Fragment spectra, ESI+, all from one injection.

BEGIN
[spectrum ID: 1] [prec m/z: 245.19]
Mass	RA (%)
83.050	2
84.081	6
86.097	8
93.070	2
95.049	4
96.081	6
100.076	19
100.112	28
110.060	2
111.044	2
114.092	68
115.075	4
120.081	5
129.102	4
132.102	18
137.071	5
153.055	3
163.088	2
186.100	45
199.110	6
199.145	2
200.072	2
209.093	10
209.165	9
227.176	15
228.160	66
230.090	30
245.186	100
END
Fragments with one fitting formula: 95.049 C6H7O+. tR 2.3 min.

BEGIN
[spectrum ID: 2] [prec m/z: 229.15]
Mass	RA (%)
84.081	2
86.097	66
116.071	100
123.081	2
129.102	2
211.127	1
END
Fragments with one fitting formula: 86.097 C5H12N+. Possible markers: 86.097 (leucine or isoleucine immonium). tR 2.3 min.

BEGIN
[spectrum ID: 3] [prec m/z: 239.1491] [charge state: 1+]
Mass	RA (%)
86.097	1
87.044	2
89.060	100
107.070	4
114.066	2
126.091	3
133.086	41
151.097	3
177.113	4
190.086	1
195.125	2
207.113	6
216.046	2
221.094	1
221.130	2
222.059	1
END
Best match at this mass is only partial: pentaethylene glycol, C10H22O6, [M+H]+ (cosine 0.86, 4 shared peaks). Fragments with one fitting formula: 133.086 C6H13O3+, 89.060 C4H9O2+. Possible markers: 133.086 (polyethylene glycol unit), 89.060 (polyethylene glycol unit). tR 2.3 min.

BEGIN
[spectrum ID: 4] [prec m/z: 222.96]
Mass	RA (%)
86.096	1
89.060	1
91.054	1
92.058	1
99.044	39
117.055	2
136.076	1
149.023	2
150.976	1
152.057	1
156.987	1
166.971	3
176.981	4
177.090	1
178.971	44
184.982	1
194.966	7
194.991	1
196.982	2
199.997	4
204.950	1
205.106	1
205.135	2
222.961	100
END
Likely inorganic or metal-containing ion. Confidence 0.80. tR 2.3 min.

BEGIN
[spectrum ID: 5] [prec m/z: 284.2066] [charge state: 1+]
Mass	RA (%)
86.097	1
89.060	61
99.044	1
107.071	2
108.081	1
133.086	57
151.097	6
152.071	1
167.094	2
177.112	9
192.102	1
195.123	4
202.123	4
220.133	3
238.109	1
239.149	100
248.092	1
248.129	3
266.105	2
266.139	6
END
Fragments with one fitting formula: 151.097 C6H15O4+. tR 2.3 min.

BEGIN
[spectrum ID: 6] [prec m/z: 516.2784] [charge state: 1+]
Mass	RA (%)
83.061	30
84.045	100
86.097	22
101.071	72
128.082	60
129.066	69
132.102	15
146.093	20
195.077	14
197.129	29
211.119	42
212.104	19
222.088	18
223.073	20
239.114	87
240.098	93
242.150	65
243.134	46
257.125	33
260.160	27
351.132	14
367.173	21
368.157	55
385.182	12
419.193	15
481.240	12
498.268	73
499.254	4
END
Fragments with one fitting formula: 132.102 C6H14NO2+, 129.066 C5H9N2O2+, 128.082 C5H10N3O+, 101.071 C4H9N2O+, 86.097 C5H12N+, 84.045 C4H6NO+, 83.061 C4H7N2+. Possible markers: 86.097 (leucine or isoleucine immonium), 84.045 (glutamate or glutamine fragment). tR 2.4 min.

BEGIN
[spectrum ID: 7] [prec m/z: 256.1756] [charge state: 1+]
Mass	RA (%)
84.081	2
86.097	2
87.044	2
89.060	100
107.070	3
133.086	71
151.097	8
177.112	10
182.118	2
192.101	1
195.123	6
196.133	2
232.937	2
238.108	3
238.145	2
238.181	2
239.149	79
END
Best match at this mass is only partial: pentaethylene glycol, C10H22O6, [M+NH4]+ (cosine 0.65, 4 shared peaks). tR 2.4 min.

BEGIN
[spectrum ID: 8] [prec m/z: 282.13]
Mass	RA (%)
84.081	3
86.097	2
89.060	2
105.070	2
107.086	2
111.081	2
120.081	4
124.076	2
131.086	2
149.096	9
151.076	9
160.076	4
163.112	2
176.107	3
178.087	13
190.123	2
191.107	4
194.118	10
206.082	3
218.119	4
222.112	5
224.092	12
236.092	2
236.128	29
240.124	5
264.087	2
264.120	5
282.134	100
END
Fragments with one fitting formula: 131.086 C10H11+, 124.076 C7H10NO+, 120.081 C8H10N+, 111.081 C7H11O+, 107.086 C8H11+, 105.070 C8H9+, 89.060 C4H9O2+, 86.097 C5H12N+, 84.081 C5H10N+. tR 2.4 min.

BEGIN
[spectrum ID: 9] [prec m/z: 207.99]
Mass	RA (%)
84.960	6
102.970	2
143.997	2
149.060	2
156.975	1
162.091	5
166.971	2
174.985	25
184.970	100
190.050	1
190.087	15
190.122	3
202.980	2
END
Likely inorganic or metal-containing ion. Confidence 0.80. tR 2.4 min.

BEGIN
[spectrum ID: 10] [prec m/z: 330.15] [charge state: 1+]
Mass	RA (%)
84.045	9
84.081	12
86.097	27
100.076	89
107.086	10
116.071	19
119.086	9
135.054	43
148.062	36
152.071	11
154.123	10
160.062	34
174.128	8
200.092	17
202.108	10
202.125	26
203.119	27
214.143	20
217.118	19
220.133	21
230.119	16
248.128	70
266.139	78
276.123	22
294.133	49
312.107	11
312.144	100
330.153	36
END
Fragments with one fitting formula: 174.128 C12H16N+, 160.062 C7H6N5+, 154.123 C9H16NO+, 152.071 C8H10NO2+, 148.062 C6H6N5+, 119.086 C9H11+, 116.071 C5H10NO2+, 107.086 C8H11+, 100.076 C5H10NO+, 86.097 C5H12N+, 84.081 C5H10N+, 84.045 C4H6NO+. Possible markers: 86.097 (leucine or isoleucine immonium). tR 2.4 min.

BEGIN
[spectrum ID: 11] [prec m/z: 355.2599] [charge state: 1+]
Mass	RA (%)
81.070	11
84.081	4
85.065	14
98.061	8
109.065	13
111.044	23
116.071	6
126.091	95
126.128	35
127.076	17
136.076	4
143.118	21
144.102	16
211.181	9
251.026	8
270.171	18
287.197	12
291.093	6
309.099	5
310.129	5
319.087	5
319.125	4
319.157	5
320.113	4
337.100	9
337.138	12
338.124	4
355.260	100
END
Fragments with one fitting formula: 144.102 C7H14NO2+, 143.118 C7H15N2O+, 127.076 C7H11O2+, 126.128 C8H16N+, 126.091 C7H12NO+, 116.071 C5H10NO2+, 111.044 C6H7O2+, 109.065 C7H9O+, 98.061 C5H8NO+, 85.065 C5H9O+, 81.070 C6H9+. tR 2.5 min.

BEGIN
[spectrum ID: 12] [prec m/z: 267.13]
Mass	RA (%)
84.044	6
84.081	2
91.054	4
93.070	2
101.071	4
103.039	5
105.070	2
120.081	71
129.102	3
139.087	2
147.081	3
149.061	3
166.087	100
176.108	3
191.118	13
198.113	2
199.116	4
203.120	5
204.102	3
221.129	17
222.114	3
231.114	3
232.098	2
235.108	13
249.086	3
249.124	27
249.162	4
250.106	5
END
Fragments with one fitting formula: 84.044 C4H6NO+. tR 2.5 min.

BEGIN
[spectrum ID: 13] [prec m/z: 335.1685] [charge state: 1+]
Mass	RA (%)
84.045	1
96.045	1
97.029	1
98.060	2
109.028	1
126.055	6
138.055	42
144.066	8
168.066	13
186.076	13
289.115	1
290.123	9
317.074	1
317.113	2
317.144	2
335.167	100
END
Fragments with one fitting formula: 168.066 C8H10NO3+, 144.066 C6H10NO3+, 138.055 C7H8NO2+, 126.055 C6H8NO2+, 98.060 C5H8NO+. tR 2.5 min.

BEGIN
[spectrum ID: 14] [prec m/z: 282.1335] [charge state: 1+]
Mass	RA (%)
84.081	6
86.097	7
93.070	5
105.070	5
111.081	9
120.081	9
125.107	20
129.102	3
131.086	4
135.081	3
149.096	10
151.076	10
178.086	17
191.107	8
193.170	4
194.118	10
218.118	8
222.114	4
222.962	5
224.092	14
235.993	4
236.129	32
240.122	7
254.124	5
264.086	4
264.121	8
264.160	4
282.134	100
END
Fragments with one fitting formula: 149.096 C10H13O+, 135.081 C9H11O+, 131.086 C10H11+, 129.102 C6H13N2O+, 125.107 C7H13N2+, 120.081 C8H10N+, 111.081 C7H11O+, 105.070 C8H9+, 93.070 C7H9+, 86.097 C5H12N+, 84.081 C5H10N+. Possible markers: 120.081 (phenylalanine immonium), 86.097 (leucine or isoleucine immonium), 84.081 (lysine or pipecolate immonium). tR 2.5 min.

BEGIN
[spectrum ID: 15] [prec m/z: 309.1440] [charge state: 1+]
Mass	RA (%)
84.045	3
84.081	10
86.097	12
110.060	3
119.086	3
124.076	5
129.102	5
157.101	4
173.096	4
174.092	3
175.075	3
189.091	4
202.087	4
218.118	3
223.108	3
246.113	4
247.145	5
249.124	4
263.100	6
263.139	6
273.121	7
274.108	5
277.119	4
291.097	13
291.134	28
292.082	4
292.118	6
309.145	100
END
Fragments with one fitting formula: 157.101 C12H13+, 129.102 C6H13N2O+, 124.076 C7H10NO+, 119.086 C9H11+, 110.060 C6H8NO+, 86.097 C5H12N+, 84.081 C5H10N+, 84.045 C4H6NO+. Possible markers: 86.097 (leucine or isoleucine immonium), 84.081 (lysine or pipecolate immonium). tR 2.5 min.

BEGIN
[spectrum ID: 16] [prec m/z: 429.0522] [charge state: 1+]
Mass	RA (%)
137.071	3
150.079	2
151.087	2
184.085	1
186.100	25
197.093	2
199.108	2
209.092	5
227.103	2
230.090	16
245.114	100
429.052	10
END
Unknown. tR 2.6 min.

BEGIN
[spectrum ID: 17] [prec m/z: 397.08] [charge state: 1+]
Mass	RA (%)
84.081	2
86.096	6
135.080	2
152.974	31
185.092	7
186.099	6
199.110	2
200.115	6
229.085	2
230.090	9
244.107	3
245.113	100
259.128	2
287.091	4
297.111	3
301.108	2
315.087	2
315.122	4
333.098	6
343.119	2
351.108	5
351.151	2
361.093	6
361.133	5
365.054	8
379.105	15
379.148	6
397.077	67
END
Fragments with one fitting formula: 86.096 C5H12N+. tR 2.6 min.

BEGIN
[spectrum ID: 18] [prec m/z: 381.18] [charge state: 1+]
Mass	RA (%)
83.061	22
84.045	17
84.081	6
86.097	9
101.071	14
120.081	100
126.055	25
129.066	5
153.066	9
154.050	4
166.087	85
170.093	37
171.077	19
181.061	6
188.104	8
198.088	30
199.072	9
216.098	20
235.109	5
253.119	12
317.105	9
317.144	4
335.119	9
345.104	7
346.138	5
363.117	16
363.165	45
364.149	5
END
Fragments with one fitting formula: 171.077 C7H11N2O3+, 170.093 C7H12N3O2+, 153.066 C7H9N2O2+, 129.066 C5H9N2O2+, 126.055 C6H8NO2+, 120.081 C8H10N+, 101.071 C4H9N2O+, 86.097 C5H12N+, 84.081 C5H10N+, 84.045 C4H6NO+, 83.061 C4H7N2+. Possible markers: 120.081 (phenylalanine immonium), 84.045 (glutamate or glutamine fragment). tR 2.6 min.

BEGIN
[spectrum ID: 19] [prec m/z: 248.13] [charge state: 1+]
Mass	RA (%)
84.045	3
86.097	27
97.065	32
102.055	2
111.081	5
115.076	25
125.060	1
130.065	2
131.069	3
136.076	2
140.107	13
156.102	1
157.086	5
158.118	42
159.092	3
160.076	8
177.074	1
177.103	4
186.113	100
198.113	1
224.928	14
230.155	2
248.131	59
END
Fragments with one fitting formula: 158.118 C8H16NO2+, 157.086 C8H13O3+, 140.107 C8H14NO+, 115.076 C6H11O2+, 97.065 C6H9O+, 86.097 C5H12N+. Possible markers: 86.097 (leucine or isoleucine immonium). tR 2.6 min.

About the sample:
Organism listed for the study: Pseudonitzschia
Instrument: Q-Exactive
Extract: unfiltered
Setting: coastal seawater site
Material: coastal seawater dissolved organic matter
Project: Pseudonitzschia Metabolomes
